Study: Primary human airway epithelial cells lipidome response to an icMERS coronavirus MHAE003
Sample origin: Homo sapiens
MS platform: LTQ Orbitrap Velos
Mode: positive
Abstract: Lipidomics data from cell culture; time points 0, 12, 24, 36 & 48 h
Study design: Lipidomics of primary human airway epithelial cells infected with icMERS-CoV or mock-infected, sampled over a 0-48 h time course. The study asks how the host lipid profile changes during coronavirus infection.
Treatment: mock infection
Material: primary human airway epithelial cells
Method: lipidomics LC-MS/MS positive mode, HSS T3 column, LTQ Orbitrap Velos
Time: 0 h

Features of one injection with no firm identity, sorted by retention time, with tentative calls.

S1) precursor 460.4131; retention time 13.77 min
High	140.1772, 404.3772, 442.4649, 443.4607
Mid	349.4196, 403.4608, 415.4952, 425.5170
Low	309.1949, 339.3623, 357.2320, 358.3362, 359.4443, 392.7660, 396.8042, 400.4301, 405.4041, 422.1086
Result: Best ion formula, uncertain: C30H54NO2+. Much of the strong signal is not assigned to this ion.

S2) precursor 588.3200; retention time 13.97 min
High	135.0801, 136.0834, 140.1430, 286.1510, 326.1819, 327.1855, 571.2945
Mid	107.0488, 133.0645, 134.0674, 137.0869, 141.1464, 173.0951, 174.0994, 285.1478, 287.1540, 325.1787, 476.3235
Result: Losses from the precursor: NH3 to 571.2945. Fragments with one fitting formula: 140.1430 C9H18N+.

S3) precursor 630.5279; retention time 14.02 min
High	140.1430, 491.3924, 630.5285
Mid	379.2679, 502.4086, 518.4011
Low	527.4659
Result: Ranked ion formulas (unconfirmed): C36H72NO7+ (score 0.77, explains 95%). Under C36H72NO7+: main product ions: 518.4011 C28H56NO7+, 502.4086 C28H56NO6+, 491.3924 C27H55O7+, 379.2679 C19H39O7+.

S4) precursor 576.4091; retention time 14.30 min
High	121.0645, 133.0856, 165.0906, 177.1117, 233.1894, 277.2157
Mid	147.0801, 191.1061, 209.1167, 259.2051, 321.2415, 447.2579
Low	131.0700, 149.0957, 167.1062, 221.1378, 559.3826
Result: Tentatively Anapoe-X-114, CC(C)(C)CC(C)(C)c1ccc(OCCOCCOCCOCCOCCOCCOCCOCCO)cc1 (C30H54O9, [M+NH4]+).
Structure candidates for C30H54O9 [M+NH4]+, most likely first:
- Anapoe-X-114, CC(C)(C)CC(C)(C)c1ccc(OCCOCCOCCOCCOCCOCCOCCOCCO)cc1: 61%
- other: 39%
Fragment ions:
- 121.0645 = C8H9O+
- 131.0700 = C6H11O3+
- 133.0856 = C6H13O3+
- 147.0801 = C10H11O+
- 149.0957 = C10H13O+
- 165.0906 = C10H13O2+
- 177.1117 = C8H17O4+
- 191.1061 = C12H15O2+
- 209.1167 = C12H17O3+
- 233.1894 = C16H25O+
- 259.2051 = C18H27O+
- 277.2157 = C18H29O2+
- 447.2579 = C22H39O9+

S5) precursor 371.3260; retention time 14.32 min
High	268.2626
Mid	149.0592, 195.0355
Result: Best ion formula, uncertain: C21H43N2O3+.
Fragment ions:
- 149.0592 = C9H9O2+
- 268.2626 = C17H34NO+

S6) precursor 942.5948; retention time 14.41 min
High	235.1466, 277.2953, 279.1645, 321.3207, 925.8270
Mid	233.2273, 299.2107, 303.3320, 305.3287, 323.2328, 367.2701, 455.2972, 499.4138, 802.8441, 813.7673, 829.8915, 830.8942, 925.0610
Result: Ion formula C46H88NO18+; adduct and structure open. This scan alone may not settle the call. Much of the strong signal is not assigned to this ion.

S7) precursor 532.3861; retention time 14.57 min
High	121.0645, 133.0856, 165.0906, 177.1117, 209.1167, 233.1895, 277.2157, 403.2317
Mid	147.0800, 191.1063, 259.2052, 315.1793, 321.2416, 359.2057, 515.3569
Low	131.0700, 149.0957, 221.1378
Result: Ranked ion formulas (unconfirmed): C28H54NO8+ (score 0.11, explains 96%).

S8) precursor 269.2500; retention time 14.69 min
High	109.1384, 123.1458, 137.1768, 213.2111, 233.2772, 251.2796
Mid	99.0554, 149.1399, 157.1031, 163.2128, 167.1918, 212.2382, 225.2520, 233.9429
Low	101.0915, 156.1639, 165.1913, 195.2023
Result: Unassigned.

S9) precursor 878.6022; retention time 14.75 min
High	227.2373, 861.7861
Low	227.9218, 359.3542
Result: Ion formula C42H88NO17+; adduct and structure open. This scan alone may not settle the call. Much of the strong signal is not assigned to this ion.

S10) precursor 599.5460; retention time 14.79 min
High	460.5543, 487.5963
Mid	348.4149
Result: Ion formula C35H67N8+; adduct and structure open. This scan alone may not settle the call. Much of the strong signal is not assigned to this ion.

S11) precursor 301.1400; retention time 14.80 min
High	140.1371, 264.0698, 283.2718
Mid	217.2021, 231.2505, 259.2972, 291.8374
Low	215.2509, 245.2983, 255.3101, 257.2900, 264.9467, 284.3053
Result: Best ion formula, uncertain: C16H22NaO4+. This scan alone may not settle the call. Much of the strong signal is not assigned to this ion.

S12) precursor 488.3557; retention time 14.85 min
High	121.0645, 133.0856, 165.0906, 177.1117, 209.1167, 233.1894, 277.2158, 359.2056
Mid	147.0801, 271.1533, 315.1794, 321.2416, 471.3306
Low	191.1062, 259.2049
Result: [M+NH4]+ of C26H46O7, probably CC(C)(C)CC(C)(C)c1ccc(OCCOCCOCCOCCOCCOCCO)cc1. Class: Benzene and substituted derivatives.
Structure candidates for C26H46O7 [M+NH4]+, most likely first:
- CC(C)(C)CC(C)(C)c1ccc(OCCOCCOCCOCCOCCOCCO)cc1: 73%
- other: 27%
Fragment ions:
- 121.0645 = C8H9O+
- 147.0801 = C10H11O+
- 165.0906 = C10H13O2+
- 191.1062 = C12H15O2+
- 209.1167 = C12H17O3+
- 233.1894 = C16H25O+ from *CCOc1ccc(C(C)(C)CC(C)(C)C)cc1
- 271.1533 = C14H23O5+
- 315.1794 = C16H27O6+
- 359.2056 = C18H31O7+ from *c1ccc(OCCOCCOCCOCCOCCOCCO)cc1
- 471.3306 = C26H47O7+ loss of NH3

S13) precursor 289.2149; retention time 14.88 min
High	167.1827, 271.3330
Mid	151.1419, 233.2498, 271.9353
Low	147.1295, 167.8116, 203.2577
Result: Ion formula C19H29O2+; adduct and structure open. This scan alone may not settle the call. Much of the strong signal is not assigned to this ion.

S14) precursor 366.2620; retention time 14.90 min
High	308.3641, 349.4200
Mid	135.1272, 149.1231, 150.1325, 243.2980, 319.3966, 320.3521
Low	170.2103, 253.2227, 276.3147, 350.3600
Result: Best ion formula, uncertain: C21H36NO4+. This scan alone may not settle the call. Much of the strong signal is not assigned to this ion.

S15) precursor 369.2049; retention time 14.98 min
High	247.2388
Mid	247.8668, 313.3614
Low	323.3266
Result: Best ion formula, uncertain: C23H29O4+. This scan alone may not settle the call. Much of the strong signal is not assigned to this ion.

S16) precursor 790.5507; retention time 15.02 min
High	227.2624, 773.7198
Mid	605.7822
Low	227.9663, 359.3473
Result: Ion formula C38H80NO15+; adduct and structure open. This scan alone may not settle the call. Much of the strong signal is not assigned to this ion.

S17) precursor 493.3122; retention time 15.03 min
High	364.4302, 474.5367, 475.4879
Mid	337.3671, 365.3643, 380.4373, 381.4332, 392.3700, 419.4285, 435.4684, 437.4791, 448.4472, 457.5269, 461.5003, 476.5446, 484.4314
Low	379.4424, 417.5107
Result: Ion formula C26H46NaO7+; adduct and structure open. Another ion of the same compound would help confirm this.

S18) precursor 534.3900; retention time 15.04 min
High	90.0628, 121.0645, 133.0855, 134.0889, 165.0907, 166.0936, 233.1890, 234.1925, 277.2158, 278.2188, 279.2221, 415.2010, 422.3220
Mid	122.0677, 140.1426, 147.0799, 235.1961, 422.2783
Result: Fragments with one fitting formula: 140.1426 C9H18N+.

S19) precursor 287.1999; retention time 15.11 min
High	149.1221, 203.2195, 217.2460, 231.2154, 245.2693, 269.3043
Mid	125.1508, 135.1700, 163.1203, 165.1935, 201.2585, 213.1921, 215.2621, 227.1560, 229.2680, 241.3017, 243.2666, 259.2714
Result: Ion formula C19H27O2+; adduct and structure open. This scan alone may not settle the call. Much of the strong signal is not assigned to this ion.

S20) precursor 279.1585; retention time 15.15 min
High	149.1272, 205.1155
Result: Best ion formula, uncertain: C16H23O4+. This scan alone may not settle the call. Much of the strong signal is not assigned to this ion.

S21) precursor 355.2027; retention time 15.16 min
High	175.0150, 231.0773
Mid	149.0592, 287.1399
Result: Best ion formula, uncertain: C19H32O4P+.
Fragment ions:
- 175.0150 = C6H8O4P+
- 231.0773 = C10H16O4P+
- 287.1399 = C14H24O4P+ loss of C5H8

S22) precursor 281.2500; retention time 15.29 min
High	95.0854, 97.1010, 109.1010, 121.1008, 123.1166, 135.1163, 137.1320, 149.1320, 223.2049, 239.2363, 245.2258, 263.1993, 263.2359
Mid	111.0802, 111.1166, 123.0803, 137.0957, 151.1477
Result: Not annotated.

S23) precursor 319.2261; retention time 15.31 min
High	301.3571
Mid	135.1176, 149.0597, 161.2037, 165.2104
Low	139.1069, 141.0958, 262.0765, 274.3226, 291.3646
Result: Ion formula C20H31O3+; adduct and structure open. This scan alone may not settle the call. Much of the strong signal is not assigned to this ion.

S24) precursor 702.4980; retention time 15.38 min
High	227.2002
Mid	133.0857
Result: Likely CCCCCCCCCCCC(=O)OCCOCCOCCOCCOCCOCCOCCOCCOCCOCCOCCO or a close isomer (C34H68O13, [M+NH4]+). Class: Fatty Acyls.
Structure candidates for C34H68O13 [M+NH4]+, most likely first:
- CCCCCCCCCCCC(=O)OCCOCCOCCOCCOCCOCCOCCOCCOCCOCCOCCO: 75%
- other: 25%
Fragment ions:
- 133.0857 = C6H13O3+
- 227.2002 = C14H27O2+

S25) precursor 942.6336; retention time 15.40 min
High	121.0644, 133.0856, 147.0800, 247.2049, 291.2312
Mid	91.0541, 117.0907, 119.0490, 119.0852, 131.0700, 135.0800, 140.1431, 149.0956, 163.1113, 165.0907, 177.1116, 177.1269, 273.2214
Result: Tentatively CCCCCCCCCc1ccc(OCCOCCOCCOCCOCCOCCOCCOCCOCCOCCOCCOCCOCCOCCOCCOCCO)cc1 or a related isomer (C47H88O17, [M+NH4]+).
Structure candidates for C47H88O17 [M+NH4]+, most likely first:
- CCCCCCCCCc1ccc(OCCOCCOCCOCCOCCOCCOCCOCCOCCOCCOCCOCCOCCOCCOCCOCCO)cc1: 19%
- CCCCCC(C)(CC)c1ccc(OCCOCCOCCOCCOCCOCCOCCOCCOCCOCCOCCOCCOCCOCCOCCOCCO)cc1: 5%
- CCCCCCC(C)(C)c1ccc(OCCOCCOCCOCCOCCOCCOCCOCCOCCOCCOCCOCCOCCOCCOCCOCCO)cc1: 4%
- CCCC(C)(CC(C)C)c1ccc(OCCOCCOCCOCCOCCOCCOCCOCCOCCOCCOCCOCCOCCOCCOCCOCCO)cc1: 3%
- other: 69%
Fragment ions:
- 91.0541 = C7H7+
- 117.0907 = C6H13O2+
- 119.0490 = C8H7O+
- 119.0852 = C9H11+
- 121.0644 = C8H9O+
- 131.0700 = C6H11O3+
- 133.0856 = C6H13O3+
- 135.0800 = C9H11O+
- 147.0800 = C10H11O+
- 149.0956 = C10H13O+
- 163.1113 = C11H15O+
- 165.0907 = C10H13O2+
- 177.1116 = C8H17O4+
- 177.1269 = C12H17O+
- 247.2049 = C17H27O+
- 273.2214 = C19H29O+
- 291.2312 = C19H31O2+
